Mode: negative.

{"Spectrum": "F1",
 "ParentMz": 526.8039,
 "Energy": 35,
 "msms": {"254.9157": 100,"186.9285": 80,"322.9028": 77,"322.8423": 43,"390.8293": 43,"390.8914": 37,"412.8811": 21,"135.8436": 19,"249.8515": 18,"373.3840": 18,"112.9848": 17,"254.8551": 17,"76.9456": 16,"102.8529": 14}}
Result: Likely inorganic or metal-containing ion. The spectrum may be mixed. RT 0.0 min.

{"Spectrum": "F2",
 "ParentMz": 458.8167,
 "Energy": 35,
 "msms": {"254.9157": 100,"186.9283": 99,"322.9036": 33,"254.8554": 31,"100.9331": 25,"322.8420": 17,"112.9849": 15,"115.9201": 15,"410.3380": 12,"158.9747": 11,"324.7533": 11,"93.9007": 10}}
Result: Likely inorganic or metal-containing ion. RT 0.1 min.

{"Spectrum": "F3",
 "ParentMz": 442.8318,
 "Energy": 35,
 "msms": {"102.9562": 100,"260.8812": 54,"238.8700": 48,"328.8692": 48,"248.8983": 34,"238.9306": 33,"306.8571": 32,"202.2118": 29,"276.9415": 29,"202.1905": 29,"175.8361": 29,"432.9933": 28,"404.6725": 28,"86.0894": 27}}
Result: Likely inorganic or metal-containing ion. The spectrum may be mixed. RT 0.1 min.

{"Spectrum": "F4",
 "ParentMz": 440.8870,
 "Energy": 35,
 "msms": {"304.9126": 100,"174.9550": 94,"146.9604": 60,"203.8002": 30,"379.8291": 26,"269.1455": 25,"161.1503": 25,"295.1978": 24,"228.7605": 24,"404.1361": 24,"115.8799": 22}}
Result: Likely inorganic or metal-containing ion. A better scan would help confirm this. RT 0.4 min.

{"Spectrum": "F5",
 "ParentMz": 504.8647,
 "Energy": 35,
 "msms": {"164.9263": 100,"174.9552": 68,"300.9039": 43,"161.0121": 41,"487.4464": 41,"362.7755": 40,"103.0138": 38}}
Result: Likely inorganic or metal-containing ion. RT 0.6 min.

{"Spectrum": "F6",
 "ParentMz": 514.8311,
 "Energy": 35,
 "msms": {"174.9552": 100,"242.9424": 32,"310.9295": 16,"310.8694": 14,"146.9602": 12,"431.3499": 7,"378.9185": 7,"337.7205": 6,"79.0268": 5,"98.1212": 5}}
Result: Likely inorganic or metal-containing ion. The spectrum may be mixed. RT 1.1 min.

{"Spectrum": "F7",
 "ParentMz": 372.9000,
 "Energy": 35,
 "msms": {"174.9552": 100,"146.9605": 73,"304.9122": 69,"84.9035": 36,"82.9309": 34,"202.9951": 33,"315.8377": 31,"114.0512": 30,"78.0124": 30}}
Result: Likely inorganic or metal-containing ion. RT 1.2 min.

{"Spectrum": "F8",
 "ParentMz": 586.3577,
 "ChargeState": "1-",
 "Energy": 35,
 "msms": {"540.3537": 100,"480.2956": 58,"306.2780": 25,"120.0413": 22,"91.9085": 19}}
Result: Tentative formulas, best first: C30H52NO10- 0.31. Losses from the precursor: CH2O2 to 540.3537. RT 1.5 min.

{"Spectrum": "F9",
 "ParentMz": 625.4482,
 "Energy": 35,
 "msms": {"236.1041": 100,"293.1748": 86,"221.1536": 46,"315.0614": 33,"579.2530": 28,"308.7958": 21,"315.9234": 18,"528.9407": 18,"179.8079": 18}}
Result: Tentative formulas, best first: C39H61O6- 0.16. RT 1.5 min.

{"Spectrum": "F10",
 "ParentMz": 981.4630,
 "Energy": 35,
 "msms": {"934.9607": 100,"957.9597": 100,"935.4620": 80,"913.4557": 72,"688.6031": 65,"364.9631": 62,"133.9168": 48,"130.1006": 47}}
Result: The ion is C46H65N10O14-. This ion alone may not settle the call. Some main peaks are unassigned, so the spectrum may be mixed. RT 1.6 min.

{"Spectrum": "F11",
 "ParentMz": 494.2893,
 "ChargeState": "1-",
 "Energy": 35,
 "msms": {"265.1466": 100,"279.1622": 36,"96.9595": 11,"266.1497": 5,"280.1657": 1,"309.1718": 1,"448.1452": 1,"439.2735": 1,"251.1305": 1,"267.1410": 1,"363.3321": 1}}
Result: Tentative formulas, best first: C27H44NO5S- 0.17. RT 1.8 min.

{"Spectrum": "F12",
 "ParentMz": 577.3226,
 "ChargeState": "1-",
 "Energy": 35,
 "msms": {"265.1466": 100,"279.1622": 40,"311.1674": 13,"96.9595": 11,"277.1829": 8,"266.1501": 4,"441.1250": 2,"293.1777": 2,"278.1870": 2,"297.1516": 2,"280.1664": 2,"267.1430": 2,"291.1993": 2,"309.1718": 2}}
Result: Tentative formulas, best first: C32H51O5P2- 0.22. RT 1.8 min.

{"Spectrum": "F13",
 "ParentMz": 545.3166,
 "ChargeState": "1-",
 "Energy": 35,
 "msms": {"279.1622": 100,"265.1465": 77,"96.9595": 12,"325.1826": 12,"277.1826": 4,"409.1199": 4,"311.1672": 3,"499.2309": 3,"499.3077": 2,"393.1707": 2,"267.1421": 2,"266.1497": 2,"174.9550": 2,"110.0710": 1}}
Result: Tentative formulas, best first: C28H49O8S- 0.14; C29H45N4O4S- 0.12. RT 1.8 min.

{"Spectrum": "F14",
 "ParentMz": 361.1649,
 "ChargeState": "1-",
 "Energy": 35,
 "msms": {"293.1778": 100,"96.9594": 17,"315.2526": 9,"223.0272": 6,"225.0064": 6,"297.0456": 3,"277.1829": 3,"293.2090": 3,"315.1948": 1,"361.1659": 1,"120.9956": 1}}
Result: Tentative formulas, best first: C17H29O6S- 0.25. RT 1.9 min.

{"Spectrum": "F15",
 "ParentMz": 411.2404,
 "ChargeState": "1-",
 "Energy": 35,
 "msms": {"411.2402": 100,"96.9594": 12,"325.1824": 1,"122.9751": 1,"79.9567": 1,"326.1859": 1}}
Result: Likely formula C19H40O7S ([M-H]-, ion C19H39O7S-). Class: Organic sulfuric acids and derivatives. RT 1.9 min.
Assigned peaks: 411.2402 = C19H39O7S- (precursor) | 325.1824 = C18H29O3S- loss of CH10O4 | 122.9751 = C2H3O4S- | 96.9594 = HO4S-
Chance of each structure for C19H40O7S [M-H]-: 2-[2-(2-tridecoxyethoxy)ethoxy]ethyl hydrogen sulfate, CCCCCCCCCCCCCOCCOCCOCCOS(=O)(=O)O, p=41% | CCCCCC(CC)OCC(OOS(=O)(=O)O)C(O)C(CC)CCCCC, p=6% | other, p=53%

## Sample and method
Species: Homo sapiens
Mass spectrometer: Obitrap ID-X Tribrid
Sample: time: 2-10 days (fresh, pre-placement); decomposition stage: Fresh; method: HILIC, negative ESI, metabolomics; material: tibial bone; clinical group: deceased body donor
Data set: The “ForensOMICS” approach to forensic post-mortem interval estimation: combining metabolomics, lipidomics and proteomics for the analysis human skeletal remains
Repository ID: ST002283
